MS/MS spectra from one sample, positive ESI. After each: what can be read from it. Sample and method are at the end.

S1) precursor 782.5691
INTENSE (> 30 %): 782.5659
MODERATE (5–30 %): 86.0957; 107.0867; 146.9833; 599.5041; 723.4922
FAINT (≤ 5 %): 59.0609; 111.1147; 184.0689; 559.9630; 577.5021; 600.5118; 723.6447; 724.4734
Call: Best ion formula, uncertain: C42H82NNaO8P+. Likely class: Glycerophospholipids. (p = 0.77). Retention 5.7 min.
Peak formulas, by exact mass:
- 782.5659 C42H82NNaO8P+ precursor
- 723.4922 C39H73NaO8P+ (C3H9N lost)
- 146.9833 C4H4O4P+
- 86.0957 C5H12N+

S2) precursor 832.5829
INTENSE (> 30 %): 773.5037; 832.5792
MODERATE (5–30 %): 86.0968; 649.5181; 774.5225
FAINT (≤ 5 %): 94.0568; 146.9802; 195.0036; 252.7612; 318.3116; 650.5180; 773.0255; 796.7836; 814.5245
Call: Likely the lipid PC 38:4 (C46H84NO8P, [M+Na]+). (p = 0.74). Retention 5.7 min.
Peak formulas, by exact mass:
- 832.5792 C46H84NNaO8P+ precursor
- 773.5037 C43H75NaO8P+ (C3H9N lost)
- 649.5181 C43H69O4+ (C3H15NNaO4P lost)
- 318.3116 C20H41NNa+
- 146.9802 C2H5NaO4P+
- 86.0968 C5H12N+

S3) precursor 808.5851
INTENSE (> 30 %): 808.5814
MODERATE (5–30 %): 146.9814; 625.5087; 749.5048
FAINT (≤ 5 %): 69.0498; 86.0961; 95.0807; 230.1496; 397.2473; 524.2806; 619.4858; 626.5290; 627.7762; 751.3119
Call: Best ion formula, uncertain: C44H84NNaO8P+. Likely class: Glycerophospholipids. (p = 0.55). Retention 5.8 min.
Peak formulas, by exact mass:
- 808.5814 C44H84NNaO8P+ precursor
- 749.5048 C41H75NaO8P+ (C3H9N lost)
- 397.2473 C20H39NaO4P+
- 146.9814 C2H5NaO4P+
- 86.0961 C5H12N+

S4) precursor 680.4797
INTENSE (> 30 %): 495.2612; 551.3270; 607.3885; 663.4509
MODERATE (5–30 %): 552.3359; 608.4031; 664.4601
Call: Likely Tris(2,4-di-tert-butylphenyl)phosphate, CC(C)(C)c1ccc(OP(=O)(Oc2ccc(C(C)(C)C)cc2C(C)(C)C)Oc2ccc(C(C)(C)C)cc2C(C)(C)C)c(C(C)(C)C)c1 (C42H63O4P, [M+NH4]+). (p = 0.72). Retention 6.1 min.
Peak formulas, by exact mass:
- 663.4509 C42H64O4P+ (NH3 lost)
- 607.3885 C38H56O4P+ (C4H11N lost)
- 551.3270 C34H48O4P+ (C8H19N lost)
Candidates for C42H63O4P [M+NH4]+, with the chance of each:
- Tris(2,4-di-tert-butylphenyl)phosphate, CC(C)(C)c1ccc(OP(=O)(Oc2ccc(C(C)(C)C)cc2C(C)(C)C)Oc2ccc(C(C)(C)C)cc2C(C)(C)C)c(C(C)(C)C)c1 (0.72)
- tris(3,5-ditert-butylphenyl) phosphate, CC(C)(C)c1cc(OP(=O)(Oc2cc(C(C)(C)C)cc(C(C)(C)C)c2)Oc2cc(C(C)(C)C)cc(C(C)(C)C)c2)cc(C(C)(C)C)c1 (0.04)
- something else (0.24)

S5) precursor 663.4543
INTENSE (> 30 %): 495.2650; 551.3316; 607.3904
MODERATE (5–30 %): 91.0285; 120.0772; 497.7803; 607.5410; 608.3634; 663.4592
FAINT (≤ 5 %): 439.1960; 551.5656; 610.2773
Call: Composition C42H64O4P+; not identified further. This scan alone may not settle the call. Retention 6.3 min.

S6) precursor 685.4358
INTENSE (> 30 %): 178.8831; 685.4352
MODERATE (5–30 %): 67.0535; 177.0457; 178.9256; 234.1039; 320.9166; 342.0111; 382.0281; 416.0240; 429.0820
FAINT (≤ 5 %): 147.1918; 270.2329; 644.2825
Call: Composition C42H63NaO4P+; not identified further. This ion alone may not settle the call. Retention 6.3 min.

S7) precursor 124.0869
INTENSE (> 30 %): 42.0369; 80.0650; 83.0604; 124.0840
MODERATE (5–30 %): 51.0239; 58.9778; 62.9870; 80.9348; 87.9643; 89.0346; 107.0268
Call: Composition C6H10N3+; not identified further. This scan alone may not settle the call. Retention 6.4 min.

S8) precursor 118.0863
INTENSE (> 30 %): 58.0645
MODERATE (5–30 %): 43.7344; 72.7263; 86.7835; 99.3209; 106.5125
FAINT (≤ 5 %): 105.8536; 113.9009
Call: Composition C5H12NO2+; not identified further. (p = 1.00). Retention 6.4 min.
Peak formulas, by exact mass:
- 58.0645 C3H8N+ (C2H4O2 lost)

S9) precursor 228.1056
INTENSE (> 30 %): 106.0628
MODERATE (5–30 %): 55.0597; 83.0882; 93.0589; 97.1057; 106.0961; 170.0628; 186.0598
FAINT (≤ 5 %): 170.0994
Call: Best ion formula, uncertain: C11H18NO2S+. This scan alone may not settle the call. Some main peaks are unassigned, so the spectrum may be mixed. Retention 6.4 min.

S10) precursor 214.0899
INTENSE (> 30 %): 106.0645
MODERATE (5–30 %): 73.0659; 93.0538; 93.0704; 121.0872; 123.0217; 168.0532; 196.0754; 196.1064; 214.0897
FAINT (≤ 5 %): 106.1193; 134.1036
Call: Ion C10H16NO2S+, likely [M+H]+ of C10H15NO2S; structure open. (p = 0.75). Retention 6.5 min.
Peak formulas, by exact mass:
- 214.0897 C10H16NO2S+ precursor
- 121.0872 C8H11N+•
- 106.0645 C7H8N+ (C3H8O2S lost)
- 93.0704 C7H9+ (C3H7NO2S lost)

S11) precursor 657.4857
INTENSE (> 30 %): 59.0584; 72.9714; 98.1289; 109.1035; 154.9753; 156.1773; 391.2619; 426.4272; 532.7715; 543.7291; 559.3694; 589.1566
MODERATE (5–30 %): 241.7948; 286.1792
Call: Composition C39H70KO5+; not identified further. This ion alone may not settle the call. Some main peaks are unassigned, so the spectrum may be mixed. Retention 6.6 min.

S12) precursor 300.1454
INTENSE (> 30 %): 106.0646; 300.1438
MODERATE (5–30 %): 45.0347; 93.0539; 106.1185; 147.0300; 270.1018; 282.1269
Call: Fragments with one fitting formula: 106.0646 C7H8N+, 93.0539 C3H9O3+. Retention 6.6 min.

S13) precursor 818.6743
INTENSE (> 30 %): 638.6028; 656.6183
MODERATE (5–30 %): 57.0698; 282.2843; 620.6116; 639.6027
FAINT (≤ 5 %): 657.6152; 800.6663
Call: Composition C46H92NO10+; not identified further. Retention 6.7 min.

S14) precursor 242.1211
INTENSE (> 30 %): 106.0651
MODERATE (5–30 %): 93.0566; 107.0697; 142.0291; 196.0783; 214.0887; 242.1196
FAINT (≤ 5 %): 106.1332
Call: Ion C12H20NO2S+, likely [M+H]+ of C12H19NO2S; structure open. This scan alone may not settle the call. (p = 0.90). Retention 6.7 min.
Peak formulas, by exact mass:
- 242.1196 C12H20NO2S+ precursor
- 214.0887 C10H16NO2S+ (C2H4 lost)
- 196.0783 C10H14NOS+ (C2H6O lost)
- 106.0651 C7H8N+ (C5H12O2S lost)

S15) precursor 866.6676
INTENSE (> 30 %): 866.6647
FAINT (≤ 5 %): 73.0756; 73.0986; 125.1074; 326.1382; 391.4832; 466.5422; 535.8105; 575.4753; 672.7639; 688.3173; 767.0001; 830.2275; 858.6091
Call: Best ion formula, uncertain: C48H93NNaO10+. This ion alone may not settle the call. Retention 6.8 min.

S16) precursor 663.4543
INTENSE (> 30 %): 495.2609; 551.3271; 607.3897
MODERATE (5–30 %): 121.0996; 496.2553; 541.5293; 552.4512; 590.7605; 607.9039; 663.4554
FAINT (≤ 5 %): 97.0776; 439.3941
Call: Likely Tris(2,4-di-tert-butylphenyl)phosphate, CC(C)(C)c1ccc(OP(=O)(Oc2ccc(C(C)(C)C)cc2C(C)(C)C)Oc2ccc(C(C)(C)C)cc2C(C)(C)C)c(C(C)(C)C)c1 or a close isomer (C42H63O4P, [M+H]+). This scan alone may not settle the call. (p = 0.71). Retention 6.8 min.
Peak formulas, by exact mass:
- 663.4554 C42H64O4P+ precursor
- 607.3897 C38H56O4P+ (C4H8 lost)
- 551.3271 C34H48O4P+ (C8H16 lost)
Candidates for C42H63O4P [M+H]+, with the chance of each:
- Tris(2,4-di-tert-butylphenyl)phosphate, CC(C)(C)c1ccc(OP(=O)(Oc2ccc(C(C)(C)C)cc2C(C)(C)C)Oc2ccc(C(C)(C)C)cc2C(C)(C)C)c(C(C)(C)C)c1 (0.42)
- tris(2,5-ditert-butylphenyl) phosphate, CC(C)(C)c1ccc(C(C)(C)C)c(OP(=O)(Oc2cc(C(C)(C)C)ccc2C(C)(C)C)Oc2cc(C(C)(C)C)ccc2C(C)(C)C)c1 (0.03)
- something else (0.55)

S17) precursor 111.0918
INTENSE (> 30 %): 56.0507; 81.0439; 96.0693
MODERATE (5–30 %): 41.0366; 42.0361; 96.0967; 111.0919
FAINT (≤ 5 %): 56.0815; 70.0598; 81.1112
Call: Composition C6H11N2+; not identified further. Retention 6.8 min.

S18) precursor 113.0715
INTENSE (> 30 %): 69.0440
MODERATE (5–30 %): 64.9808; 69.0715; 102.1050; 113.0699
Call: Tentatively OCCn1ccnc1 (C5H8N2O, [M+H]+). This scan alone may not settle the call. (p = 0.62). Retention 6.8 min.
Peak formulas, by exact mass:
- 113.0699 C5H9N2O+ precursor
- 69.0440 C3H5N2+ (C2H4O lost)
Candidates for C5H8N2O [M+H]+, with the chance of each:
- OCCn1ccnc1 (0.62)
- something else (0.38)

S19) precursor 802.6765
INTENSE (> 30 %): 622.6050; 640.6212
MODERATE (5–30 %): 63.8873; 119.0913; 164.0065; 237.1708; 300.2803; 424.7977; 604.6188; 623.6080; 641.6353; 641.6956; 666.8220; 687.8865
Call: Likely the lipid HexCer 40:0;O3 (C46H91NO9, [M+H]+). This scan alone may not settle the call. (p = 0.73). Retention 6.9 min.
Peak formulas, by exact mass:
- 640.6212 C40H82NO4+ (C6H10O5 lost)
- 300.2803 C22H36+•
- 237.1708 C14H23NO2+•

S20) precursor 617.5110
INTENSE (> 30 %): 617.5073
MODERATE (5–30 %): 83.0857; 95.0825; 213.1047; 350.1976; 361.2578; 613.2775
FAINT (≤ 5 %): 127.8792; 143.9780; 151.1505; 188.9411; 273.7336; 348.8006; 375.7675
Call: Best ion formula, uncertain: C37H70NaO5+. This ion alone may not settle the call. Retention 7.1 min.

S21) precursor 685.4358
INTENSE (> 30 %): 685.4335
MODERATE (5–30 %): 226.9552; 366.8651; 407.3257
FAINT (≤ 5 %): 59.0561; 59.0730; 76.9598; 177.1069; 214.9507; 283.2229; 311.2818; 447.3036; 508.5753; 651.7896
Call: Composition C42H63NaO4P+; not identified further. This ion alone may not settle the call. Retention 7.1 min.

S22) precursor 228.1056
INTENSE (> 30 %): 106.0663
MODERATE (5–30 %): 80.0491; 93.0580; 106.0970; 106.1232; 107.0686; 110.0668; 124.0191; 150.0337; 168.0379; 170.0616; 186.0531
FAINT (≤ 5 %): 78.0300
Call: Best ion formula, uncertain: C11H18NO2S+. This scan alone may not settle the call. Retention 7.1 min.

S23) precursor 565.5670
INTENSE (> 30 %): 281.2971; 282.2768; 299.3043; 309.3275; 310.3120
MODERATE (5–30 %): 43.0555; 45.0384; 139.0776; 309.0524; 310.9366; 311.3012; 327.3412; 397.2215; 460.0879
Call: Composition C36H73N2O2+; not identified further. This scan alone may not settle the call. Retention 7.1 min.

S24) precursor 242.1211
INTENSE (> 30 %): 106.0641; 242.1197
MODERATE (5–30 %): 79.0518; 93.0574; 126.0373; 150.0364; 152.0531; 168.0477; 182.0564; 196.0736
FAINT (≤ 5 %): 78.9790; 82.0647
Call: Ion C12H20NO2S+, likely [M+H]+ of C12H19NO2S; structure open. This scan alone may not settle the call. (p = 0.90). Retention 7.2 min.
Peak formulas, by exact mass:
- 242.1197 C12H20NO2S+ precursor
- 168.0477 C8H10NOS+ (C4H10O lost)
- 152.0531 C8H10NS+ (C4H10O2 lost)
- 126.0373 C6H8NS+ (C6H12O2 lost)
- 106.0641 C7H8N+ (C5H12O2S lost)
- 82.0647 C5H8N+ (C7H12O2S lost)

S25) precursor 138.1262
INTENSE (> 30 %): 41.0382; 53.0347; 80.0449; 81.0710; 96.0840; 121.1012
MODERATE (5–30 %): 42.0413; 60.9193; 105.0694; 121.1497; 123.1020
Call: Fragments with one fitting formula: 41.0382 C3H5+. Retention 7.3 min.

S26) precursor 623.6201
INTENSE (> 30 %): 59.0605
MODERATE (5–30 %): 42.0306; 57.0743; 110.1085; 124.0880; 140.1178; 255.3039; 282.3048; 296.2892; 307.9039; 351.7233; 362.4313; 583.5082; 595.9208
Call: Fragments with one fitting formula: 140.1178 C7H14N3+, 59.0605 C2H7N2+. Retention 7.3 min.

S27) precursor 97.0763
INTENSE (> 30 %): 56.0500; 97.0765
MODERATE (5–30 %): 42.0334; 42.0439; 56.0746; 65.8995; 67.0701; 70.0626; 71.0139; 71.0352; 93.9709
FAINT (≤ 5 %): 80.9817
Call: Composition C5H9N2+; not identified further. This scan alone may not settle the call. (p = 0.98). Retention 7.3 min.
Peak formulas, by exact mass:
- 97.0765 C5H9N2+ precursor
- 56.0500 C3H6N+ (C2H3N lost)
- 42.0334 C2H4N+ (C3H5N lost)

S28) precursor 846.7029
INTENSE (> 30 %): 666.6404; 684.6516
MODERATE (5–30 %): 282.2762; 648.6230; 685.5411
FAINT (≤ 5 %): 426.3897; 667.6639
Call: Composition C48H96NO10+; not identified further. This scan alone may not settle the call. Retention 7.4 min.

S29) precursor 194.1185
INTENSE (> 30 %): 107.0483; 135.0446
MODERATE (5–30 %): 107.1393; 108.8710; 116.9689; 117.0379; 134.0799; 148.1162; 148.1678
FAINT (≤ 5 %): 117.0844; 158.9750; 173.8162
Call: Losses from the precursor: C3H9N to 135.0446. Fragments with one fitting formula: 107.0483 C7H7O+. Retention 7.5 min.

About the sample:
Source: Mus musculus
This injection: method: Q-TOF positive mode, MS/MS, CSH column
Project: Metabolomics Workbench ST000321 - GNPS - Effects of LGG on current drinkers gut metabolism
